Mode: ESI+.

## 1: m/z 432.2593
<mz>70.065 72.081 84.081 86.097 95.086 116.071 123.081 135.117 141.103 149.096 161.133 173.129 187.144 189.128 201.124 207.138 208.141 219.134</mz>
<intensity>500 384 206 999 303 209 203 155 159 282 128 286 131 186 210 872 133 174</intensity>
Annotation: Best ion formula, uncertain: C21H38NO8+. Elutes at 2.4 min.
Peaks:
  95.086: C7H11+
  123.081: C8H11O+
  135.117: C10H15+
  149.096: C10H13O+
  161.133: C12H17+
  189.128: C13H17O+
  207.138: C13H19O2+

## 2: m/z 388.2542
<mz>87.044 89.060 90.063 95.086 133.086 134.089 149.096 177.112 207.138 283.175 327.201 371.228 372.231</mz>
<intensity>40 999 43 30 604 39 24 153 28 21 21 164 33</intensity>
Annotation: Likely Octaethylene glycol, OCCOCCOCCOCCOCCOCCOCCOCCO (C16H34O9, [M+NH4]+). Likely class: Organooxygen compounds. Elutes at 2.4 min.
Peaks:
  89.060: C4H9O2+ (piece *CCOCCO)
  133.086: C6H13O3+ (piece *CCOCCOCCO)
  177.112: C8H17O4+ (piece *CCOCCOCCOCCO)
  371.228: C16H35O9+ (NH3 lost)
Chance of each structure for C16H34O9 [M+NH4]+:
  Octaethylene glycol, OCCOCCOCCOCCOCCOCCOCCOCCO, p=0.89
  other, p=0.11

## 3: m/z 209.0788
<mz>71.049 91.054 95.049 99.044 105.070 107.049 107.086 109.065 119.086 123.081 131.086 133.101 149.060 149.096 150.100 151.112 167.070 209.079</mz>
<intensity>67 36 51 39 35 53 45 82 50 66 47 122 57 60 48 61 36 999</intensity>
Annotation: Low-mass fragments fit 123.081 C8H11O+, 109.065 C7H9O+, 107.086 C8H11+, 99.044 C5H7O2+, 95.049 C6H7O+, 71.049 C4H7O+. Elutes at 2.4 min.

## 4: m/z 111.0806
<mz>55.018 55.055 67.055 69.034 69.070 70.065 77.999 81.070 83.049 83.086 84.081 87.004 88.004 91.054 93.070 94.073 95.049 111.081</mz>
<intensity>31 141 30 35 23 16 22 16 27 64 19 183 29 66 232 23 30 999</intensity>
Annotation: C7H11O+; most likely C7H10O as [M+H]+. No structure assigned. Elutes at 2.4 min.
Peaks:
  55.018: C3H3O+ (C4H8 lost)
  55.055: C4H7+ (C3H4O lost)
  67.055: C5H7+ (C2H4O lost)
  69.034: C4H5O+ (C3H6 lost)
  69.070: C5H9+ (C2H2O lost)
  81.070: C6H9+ (CH2O lost)
  83.049: C5H7O+ (C2H4 lost)
  83.086: C6H11+ (CO lost)
  93.070: C7H9+ (H2O lost)
  95.049: C6H7O+ (CH4 lost)
  111.081: precursor

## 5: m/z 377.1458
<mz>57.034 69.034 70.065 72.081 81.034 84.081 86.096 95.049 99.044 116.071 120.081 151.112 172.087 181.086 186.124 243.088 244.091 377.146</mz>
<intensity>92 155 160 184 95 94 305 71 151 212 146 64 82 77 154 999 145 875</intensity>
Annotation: Likely Riboflavin, Cc1cc2nc3c(=O)[nH]c(=O)nc-3n(CC(O)C(O)C(O)CO)c2cc1C (C17H20N4O6, [M+H]+). Likely class: Pteridines and derivatives. Elutes at 2.4 min.
Peaks:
  57.034: C3H5O+
  69.034: C4H5O+
  70.065: C4H8N+
  72.081: C4H10N+
  81.034: C5H5O+
  84.081: C5H10N+
  86.096: C5H12N+
  95.049: C6H7O+
  99.044: C5H7O2+
  116.071: C5H10NO2+
  120.081: C8H10N+
  151.112: C10H15O+
  172.087: C10H10N3+
  181.086: C10H13O3+
  186.124: C8H16N3O2+
  243.088: C12H11N4O2+ (piece *n1c2nc(=O)[nH]c(=O)c-2nc2cc(C)c(C)cc21)
  377.146: precursor
Chance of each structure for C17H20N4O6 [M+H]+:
  Riboflavin, Cc1cc2nc3c(=O)[nH]c(=O)nc-3n(CC(O)C(O)C(O)CO)c2cc1C, p=0.83
  other, p=0.17

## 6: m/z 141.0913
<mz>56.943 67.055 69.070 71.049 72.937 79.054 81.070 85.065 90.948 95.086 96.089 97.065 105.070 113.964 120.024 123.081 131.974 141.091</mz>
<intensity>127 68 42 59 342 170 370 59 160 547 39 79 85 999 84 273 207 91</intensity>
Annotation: Ion formula C8H13O2+; adduct and structure open. Some main peaks are unassigned, so the spectrum may be mixed. Elutes at 2.4 min.

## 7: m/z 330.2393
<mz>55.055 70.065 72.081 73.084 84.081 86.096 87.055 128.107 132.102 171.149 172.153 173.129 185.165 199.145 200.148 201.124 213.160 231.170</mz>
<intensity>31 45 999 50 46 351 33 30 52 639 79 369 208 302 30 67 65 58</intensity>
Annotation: C16H32N3O4+; most likely C16H31N3O4 as [M+H]+. No structure assigned. Elutes at 2.5 min.
Peaks:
  70.065: C4H8N+
  72.081: C4H10N+
  84.081: C5H10N+
  86.096: C5H12N+
  132.102: C6H14NO2+
  171.149: C9H19N2O+
  173.129: C8H17N2O2+
  185.165: C10H21N2O+
  199.145: C10H19N2O2+
  201.124: C9H17N2O3+
  213.160: C11H21N2O2+
  231.170: C11H23N2O3+ (C5H9NO lost)
Chance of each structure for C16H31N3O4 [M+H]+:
  Val-Val-Leu, CC(C)CC(NC(=O)C(NC(=O)C(N)C(C)C)C(C)C)C(=O)O, p=0.29
  Val-Val-Ile, CCC(C)C(NC(=O)C(NC(=O)C(N)C(C)C)C(C)C)C(=O)O, p=0.18
  other, p=0.53

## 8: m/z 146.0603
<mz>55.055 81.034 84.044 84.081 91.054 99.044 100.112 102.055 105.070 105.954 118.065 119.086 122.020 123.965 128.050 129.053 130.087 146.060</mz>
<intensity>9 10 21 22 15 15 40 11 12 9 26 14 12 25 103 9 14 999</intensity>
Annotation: Ion formula C9H8NO+; adduct and structure open. Elutes at 2.5 min.

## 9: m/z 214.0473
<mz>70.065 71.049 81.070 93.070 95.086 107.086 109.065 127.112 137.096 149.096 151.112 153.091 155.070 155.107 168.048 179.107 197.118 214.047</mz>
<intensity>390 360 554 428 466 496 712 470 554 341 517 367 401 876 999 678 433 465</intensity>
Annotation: Ion formula C10H9NNaO3+; adduct and structure open. This ion alone may not settle the call. Some main peaks are unassigned, so the spectrum may be mixed. Elutes at 2.5 min.

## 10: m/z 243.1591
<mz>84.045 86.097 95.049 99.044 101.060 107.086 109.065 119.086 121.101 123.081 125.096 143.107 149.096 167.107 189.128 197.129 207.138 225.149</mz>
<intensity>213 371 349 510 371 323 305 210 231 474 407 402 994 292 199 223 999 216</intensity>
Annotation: Mass differences fit H2O to 225.149, 2 H2O to 207.138, 3 H2O to 189.128. Low-mass fragments fit 167.107 C10H15O2+, 143.107 C8H15O2+, 125.096 C8H13O+, 123.081 C8H11O+, 121.101 C9H13+, 109.065 C7H9O+, 107.086 C8H11+, 101.060 C5H9O2+, 99.044 C5H7O2+, 95.049 C6H7O+, 86.097 C5H12N+. Elutes at 2.5 min.

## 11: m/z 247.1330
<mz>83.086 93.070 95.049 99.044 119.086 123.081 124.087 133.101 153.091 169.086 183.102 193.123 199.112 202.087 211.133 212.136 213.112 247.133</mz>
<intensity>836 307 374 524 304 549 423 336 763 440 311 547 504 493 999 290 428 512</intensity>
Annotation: Ion formula C15H19O3+; adduct and structure open. Elutes at 2.5 min.
Peaks:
  83.086: C6H11+
  93.070: C7H9+
  95.049: C6H7O+
  99.044: C5H7O2+
  119.086: C9H11+
  123.081: C8H11O+
  133.101: C10H13+
  153.091: C9H13O2+ (C6H6O lost)
  169.086: C9H13O3+ (C6H6 lost)
  183.102: C10H15O3+ (C5H4 lost)
  193.123: C12H17O2+ (C3H2O lost)
  199.112: C14H15O+ (CH4O2 lost)
  247.133: precursor

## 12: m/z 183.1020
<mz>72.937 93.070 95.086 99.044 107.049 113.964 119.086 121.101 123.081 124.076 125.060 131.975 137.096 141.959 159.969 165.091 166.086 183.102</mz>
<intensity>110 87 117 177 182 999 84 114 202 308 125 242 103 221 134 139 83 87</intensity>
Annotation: Mass differences fit H2O to 165.091, CH2O2 to 137.096, C2H4O2 to 123.081. Low-mass fragments fit 165.091 C10H13O2+, 137.096 C9H13O+, 125.060 C7H9O2+, 124.076 C7H10NO+, 123.081 C8H11O+, 121.101 C9H13+, 119.086 C9H11+, 107.049 C7H7O+, 99.044 C5H7O2+, 95.086 C7H11+, 93.070 C7H9+. Elutes at 2.5 min.

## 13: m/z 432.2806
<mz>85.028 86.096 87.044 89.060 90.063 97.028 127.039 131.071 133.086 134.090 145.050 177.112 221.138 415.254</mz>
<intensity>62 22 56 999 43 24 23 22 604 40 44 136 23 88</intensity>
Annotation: Likely Nonaethylene glycol, OCCOCCOCCOCCOCCOCCOCCOCCOCCO (C18H38O10, [M+NH4]+). Elutes at 2.5 min.
Peaks:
  85.028: C4H5O2+
  87.044: C4H7O2+
  89.060: C4H9O2+ (piece *CCOCCO)
  133.086: C6H13O3+ (piece *CCOCCOCCO)
  145.050: C6H9O4+
  177.112: C8H17O4+ (piece *CCOCCOCCOCCO)
  415.254: C18H39O10+ (NH3 lost)
Chance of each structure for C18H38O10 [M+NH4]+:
  Nonaethylene glycol, OCCOCCOCCOCCOCCOCCOCCOCCOCCO, p=0.87
  other, p=0.13

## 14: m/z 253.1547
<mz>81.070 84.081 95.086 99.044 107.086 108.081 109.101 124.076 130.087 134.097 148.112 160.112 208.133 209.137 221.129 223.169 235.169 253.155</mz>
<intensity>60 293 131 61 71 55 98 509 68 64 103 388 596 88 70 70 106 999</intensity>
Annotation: Best ion formula, uncertain: C13H21N2O3+. Elutes at 2.5 min.
Peaks:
  81.070: C6H9+
  84.081: C5H10N+
  95.086: C7H11+
  99.044: C5H7O2+
  107.086: C8H11+
  108.081: C7H10N+
  109.101: C8H13+
  124.076: C7H10NO+
  130.087: C6H12NO2+
  134.097: C9H12N+
  148.112: C10H14N+
  160.112: C11H14N+ (C2H7NO3 lost)
  208.133: C12H18NO2+ (CH3NO lost)
  221.129: C12H17N2O2+ (CH4O lost)
  253.155: precursor

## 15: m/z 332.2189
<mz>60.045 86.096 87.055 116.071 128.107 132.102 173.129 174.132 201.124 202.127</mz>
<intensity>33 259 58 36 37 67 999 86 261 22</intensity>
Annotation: [M+H]+ of C15H29N3O5; a weak lead is Ser-Ile-Leu, CCC(C)C(NC(=O)C(N)CO)C(=O)NC(CC(C)C)C(=O)O or something close to it. Elutes at 2.5 min.
Peaks:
  86.096: C5H12N+
  87.055: C3H7N2O+
  132.102: C6H14NO2+
  173.129: C8H17N2O2+
  201.124: C9H17N2O3+
Chance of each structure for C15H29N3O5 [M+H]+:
  Ser-Ile-Ile, CCC(C)C(NC(=O)C(NC(=O)C(N)CO)C(C)CC)C(=O)O, p=0.16
  Ser-Ile-Leu, CCC(C)C(NC(=O)C(N)CO)C(=O)NC(CC(C)C)C(=O)O, p=0.10
  Ser-Leu-Leu, CC(C)CC(NC(=O)C(CC(C)C)NC(=O)C(N)CO)C(=O)O, p=0.04
  Ser-Leu-Ile, CCC(C)C(NC(=O)C(CC(C)C)NC(=O)C(N)CO)C(=O)O, p=0.04
  other, p=0.66

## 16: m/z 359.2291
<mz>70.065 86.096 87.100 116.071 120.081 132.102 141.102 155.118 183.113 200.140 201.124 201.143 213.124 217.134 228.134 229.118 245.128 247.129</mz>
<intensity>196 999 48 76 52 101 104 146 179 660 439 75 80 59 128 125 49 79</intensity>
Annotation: [M+H]+ of C16H30N4O5; a weak lead is Asn-Leu-Ile, CCC(C)C(NC(=O)C(CC(C)C)NC(=O)C(N)CC(N)=O)C(=O)O or something close to it. Likely class: Polypeptides. Elutes at 2.5 min.
Peaks:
  70.065: C4H8N+
  86.096: C5H12N+
  116.071: C5H10NO2+
  120.081: C8H10N+
  132.102: C6H14NO2+
  141.102: C7H13N2O+
  155.118: C8H15N2O+
  183.113: C9H15N2O2+
  200.140: C9H18N3O2+
  201.124: C9H17N2O3+
  213.124: C10H17N2O3+
  217.134: C13H17N2O+
  228.134: C10H18N3O3+
  229.118: C10H17N2O4+
  245.128: C14H17N2O2+
  247.129: C10H19N2O5+

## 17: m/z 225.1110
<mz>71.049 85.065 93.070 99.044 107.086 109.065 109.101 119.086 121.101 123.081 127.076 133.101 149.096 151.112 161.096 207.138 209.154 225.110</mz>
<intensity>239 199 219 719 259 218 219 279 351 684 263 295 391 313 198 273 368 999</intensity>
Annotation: Mass differences fit CH2O2 + H2O to 161.096, C2H2O3 to 151.112, C5H8O4 to 93.070. Low-mass fragments fit 151.112 C10H15O+, 149.096 C10H13O+, 133.101 C10H13+, 127.076 C7H11O2+, 123.081 C8H11O+, 121.101 C9H13+, 119.086 C9H11+, 109.101 C8H13+, 109.065 C7H9O+, 107.086 C8H11+, 99.044 C5H7O2+, 93.070 C7H9+, 85.065 C5H9O+, 71.049 C4H7O+. Elutes at 2.5 min.

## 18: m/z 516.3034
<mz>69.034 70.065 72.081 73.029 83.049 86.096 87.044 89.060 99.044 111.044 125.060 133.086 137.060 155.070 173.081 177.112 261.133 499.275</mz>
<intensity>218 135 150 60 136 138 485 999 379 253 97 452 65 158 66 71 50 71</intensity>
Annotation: Best ion formula, uncertain: C22H46NO12+. Elutes at 2.6 min.
Peaks:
  69.034: C4H5O+
  73.029: C3H5O2+
  83.049: C5H7O+
  87.044: C4H7O2+
  89.060: C4H9O2+
  99.044: C5H7O2+
  111.044: C6H7O2+
  125.060: C7H9O2+
  133.086: C6H13O3+
  137.060: C8H9O2+
  155.070: C8H11O3+
  173.081: C8H13O4+
  177.112: C8H17O4+
  261.133: C12H21O6+
  499.275: C22H43O12+ (NH3 lost)
Chance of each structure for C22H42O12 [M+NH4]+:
  OCCOCCOCCOCCOC1COC2C(OCCOCCOCCOCCO)COC12, p=0.28
  O=C(CCCCC(=O)OCCOCCOCCOCCO)OCCOCCOCCOCCO, p=0.06
  OCCOCCOCCOCCOCCOC1COC2C(OCCOCCOCCO)COC12 (in silico), p=0.03
  other, p=0.63

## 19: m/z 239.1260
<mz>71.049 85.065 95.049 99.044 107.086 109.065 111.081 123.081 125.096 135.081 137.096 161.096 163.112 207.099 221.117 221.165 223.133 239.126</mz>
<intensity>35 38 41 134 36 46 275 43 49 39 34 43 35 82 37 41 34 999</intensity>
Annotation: C11H20NaO4+; most likely C11H20O4 as [M+Na]+. No structure assigned. Elutes at 2.6 min.
Peaks:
  71.049: C4H7O+
  85.065: C5H9O+
  95.049: C6H7O+
  99.044: C5H7O2+
  107.086: C8H11+
  109.065: C7H9O+
  111.081: C7H11O+
  123.081: C8H11O+
  125.096: C8H13O+
  135.081: C9H11O+
  137.096: C9H13O+
  161.096: C11H13O+ (H7NaO3 lost)
  163.112: C11H15O+ (H5NaO3 lost)
  207.099: C10H16NaO3+ (CH4O lost)
  239.126: precursor
Chance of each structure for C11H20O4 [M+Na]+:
  Undecanedioic acid, O=C(O)CCCCCCCCCC(=O)O, p=0.08
  10-Methoxy-10-oxodecanoic acid, COC(=O)CCCCCCCCC(=O)O, p=0.05
  other, p=0.87

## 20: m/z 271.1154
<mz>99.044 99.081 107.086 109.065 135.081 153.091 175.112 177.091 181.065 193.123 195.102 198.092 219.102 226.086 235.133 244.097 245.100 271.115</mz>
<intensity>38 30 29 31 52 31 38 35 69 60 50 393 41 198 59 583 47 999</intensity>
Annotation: Ion formula C11H20NaO6+; adduct and structure open. This ion alone may not settle the call. Some main peaks are unassigned, so the spectrum may be mixed. Elutes at 2.6 min.

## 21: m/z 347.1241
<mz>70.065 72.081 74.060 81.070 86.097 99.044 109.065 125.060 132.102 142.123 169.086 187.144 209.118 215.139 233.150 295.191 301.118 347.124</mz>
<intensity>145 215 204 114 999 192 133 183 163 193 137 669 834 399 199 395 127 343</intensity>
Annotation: C17H19N2O6+; most likely C17H18N2O6 as [M+H]+. No structure assigned. A better scan would help confirm this. Elutes at 2.6 min.
Peaks:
  70.065: C4H8N+
  72.081: C4H10N+
  74.060: C3H8NO+
  81.070: C6H9+
  86.097: C5H12N+
  99.044: C5H7O2+
  109.065: C7H9O+
  125.060: C7H9O2+
  169.086: C9H13O3+
  301.118: C16H17N2O4+ (CH2O2 lost)
  347.124: precursor

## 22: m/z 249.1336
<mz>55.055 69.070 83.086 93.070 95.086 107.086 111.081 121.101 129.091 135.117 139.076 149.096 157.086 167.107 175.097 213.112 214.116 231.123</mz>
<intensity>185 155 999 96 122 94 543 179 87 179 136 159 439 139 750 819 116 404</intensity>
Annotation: A weak lead: MG 8:1;O2, C11H20O6, [M+H]+. Elutes at 2.6 min.
Peaks:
  55.055: C4H7+
  69.070: C5H9+
  83.086: C6H11+
  93.070: C7H9+
  95.086: C7H11+
  107.086: C8H11+
  111.081: C7H11O+
  121.101: C9H13+
  129.091: C7H13O2+
  135.117: C10H15+
  139.076: C8H11O2+
  149.096: C10H13O+
  157.086: C8H13O3+ (C3H8O3 lost)
  167.107: C10H15O2+ (CH6O4 lost)
  175.097: C8H15O4+ (C3H6O2 lost)
  213.112: C11H17O4+ (2 H2O lost)
  231.123: C11H19O5+ (H2O lost)

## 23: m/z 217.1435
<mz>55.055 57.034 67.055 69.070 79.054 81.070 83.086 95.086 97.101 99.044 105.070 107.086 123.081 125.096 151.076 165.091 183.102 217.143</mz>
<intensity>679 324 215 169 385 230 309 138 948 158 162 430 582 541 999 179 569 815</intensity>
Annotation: A weak lead: MG 8:1, C11H20O4, [M+H]+. Elutes at 2.6 min.
Peaks:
  55.055: C4H7+
  57.034: C3H5O+
  67.055: C5H7+
  69.070: C5H9+
  79.054: C6H7+
  81.070: C6H9+
  83.086: C6H11+
  95.086: C7H11+
  97.101: C7H13+
  99.044: C5H7O2+
  105.070: C8H9+
  107.086: C8H11+
  123.081: C8H11O+ (C3H10O3 lost)
  125.096: C8H13O+ (C3H8O3 lost)
  151.076: C9H11O2+ (C2H10O2 lost)
  165.091: C10H13O2+ (CH8O2 lost)
  183.102: C10H15O3+ (CH6O lost)
  217.143: precursor

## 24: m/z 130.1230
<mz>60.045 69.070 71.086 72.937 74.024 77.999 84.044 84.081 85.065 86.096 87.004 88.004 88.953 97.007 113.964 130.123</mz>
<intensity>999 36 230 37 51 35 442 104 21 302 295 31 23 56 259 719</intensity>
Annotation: Best ion formula, uncertain: C7H16NO+. Elutes at 2.6 min.
Peaks:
  60.045: C2H6NO+ (C5H10 lost)
  71.086: C5H11+ (C2H5NO lost)
  84.081: C5H10N+ (C2H6O lost)
  86.096: C5H12N+ (C2H4O lost)
  130.123: precursor

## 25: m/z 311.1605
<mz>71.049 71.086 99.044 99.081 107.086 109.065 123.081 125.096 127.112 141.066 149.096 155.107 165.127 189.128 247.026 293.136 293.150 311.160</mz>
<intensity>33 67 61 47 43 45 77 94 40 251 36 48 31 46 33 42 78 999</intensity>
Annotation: Best ion formula, uncertain: C15H23N2O5+. A better scan would help confirm this. Elutes at 2.6 min.
Peaks:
  71.049: C4H7O+
  71.086: C5H11+
  99.044: C5H7O2+
  99.081: C6H11O+
  107.086: C8H11+
  109.065: C7H9O+
  123.081: C8H11O+
  125.096: C8H13O+
  127.112: C8H15O+
  141.066: C6H9N2O2+
  149.096: C10H13O+
  155.107: C9H15O2+
  165.127: C11H17O+
  189.128: C13H17O+
  293.150: C15H21N2O4+ (H2O lost)
  311.160: precursor
